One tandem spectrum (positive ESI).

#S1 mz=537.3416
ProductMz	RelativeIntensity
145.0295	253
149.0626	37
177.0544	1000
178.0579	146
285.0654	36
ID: Tentative composition C30H49O8+. (p = 0.85). Observed at 7.4 min.
Assigned peaks: 145.0295 = C9H5O2+ | 177.0544 = C10H9O3+

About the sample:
Source given for the study: food fermentation metagenome
Mass spectrometer: maXis
Study design: Untargeted LC-MS/MS metabolomics of commercial and homemade fermented beverages and related liquid foods (beer, wine, kombucha, spirits, kefir and others) from the Global FoodOmics project. Samples differ by product type and there is no experimental intervention.
Preparation in this study: Ethanol extraction of fermented liquids; C18 reversed-phase UHPLC, Bruker maXis Impact, positive polarity LC-MS/MS.
Extract: ethanol
Method: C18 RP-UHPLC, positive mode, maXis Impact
Title: GFOP - Food - Plate3 fermentedLQ
